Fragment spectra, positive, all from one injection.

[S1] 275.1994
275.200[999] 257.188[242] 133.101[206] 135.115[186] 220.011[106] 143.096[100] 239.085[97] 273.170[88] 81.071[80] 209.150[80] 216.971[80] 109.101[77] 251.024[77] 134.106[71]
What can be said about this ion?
Best ion formula, uncertain: C18H27O2+. tR 6.0 min.

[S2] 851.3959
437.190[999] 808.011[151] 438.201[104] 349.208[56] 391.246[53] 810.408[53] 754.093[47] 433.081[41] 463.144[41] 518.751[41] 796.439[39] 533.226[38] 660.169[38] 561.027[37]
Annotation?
Best ion formula, uncertain: C48H60NaO12+. This scan alone may not settle the call. tR 6.2 min.

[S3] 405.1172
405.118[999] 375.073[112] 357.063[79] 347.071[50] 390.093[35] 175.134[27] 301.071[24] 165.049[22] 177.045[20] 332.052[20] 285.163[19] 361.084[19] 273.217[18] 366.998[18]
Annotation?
Ion C20H21O9+, likely [M+H]+ of C20H20O9; structure open. tR 6.0 min.

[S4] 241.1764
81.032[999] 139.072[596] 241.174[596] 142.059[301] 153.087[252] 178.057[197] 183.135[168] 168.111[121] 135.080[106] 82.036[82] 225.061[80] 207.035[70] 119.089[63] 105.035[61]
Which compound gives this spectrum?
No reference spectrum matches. No confident formula. tR 6.1 min.

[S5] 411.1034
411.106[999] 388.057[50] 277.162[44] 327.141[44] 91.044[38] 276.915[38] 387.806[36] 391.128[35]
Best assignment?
Best ion formula, uncertain: C20H20NaO8+. This scan alone may not settle the call. tR 6.1 min.

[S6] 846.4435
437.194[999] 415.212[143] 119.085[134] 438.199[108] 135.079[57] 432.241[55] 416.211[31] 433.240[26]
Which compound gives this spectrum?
Best ion formula, uncertain: C48H64NO12+. This ion alone may not settle the call. tR 6.2 min.
Peak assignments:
  119.085 C9H11+
  135.079 C9H11O+
  415.212 C24H31O6+
  432.241 C17H38NO11+
  437.194 C26H29O6+

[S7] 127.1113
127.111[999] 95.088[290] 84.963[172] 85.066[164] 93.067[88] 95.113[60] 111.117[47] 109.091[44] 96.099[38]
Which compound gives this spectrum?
Best ion formula, uncertain: C8H15O+. tR 6.1 min.

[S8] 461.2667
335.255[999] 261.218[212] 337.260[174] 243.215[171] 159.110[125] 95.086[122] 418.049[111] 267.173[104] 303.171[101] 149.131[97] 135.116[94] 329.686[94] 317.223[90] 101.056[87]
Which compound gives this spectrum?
Best ion formula, uncertain: C23H42O7P+. tR 6.0 min.
Ranked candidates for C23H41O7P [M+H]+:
  CCC=CCC=CCC=CCCCCCCCC(=O)OCC(O)COP(=O)(O)OCC (21%)
  CCCCCC=CCC=CCC=CCCCCC(=O)OCC(O)COP(=O)(O)OCC (9%)
  not listed (70%)
Peak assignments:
  95.086 C7H11+
  135.116 C10H15+
  149.131 C11H17+
  261.218 C18H29O+
  267.173 C12H28O4P+
  303.171 C15H28O4P+
  317.223 C17H34O3P+
  335.255 C21H35O3+

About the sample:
Source: Citrus sinensis
MS platform: maXis 4G
Run details: material: leaf; extract: ethanol (100%)
Study: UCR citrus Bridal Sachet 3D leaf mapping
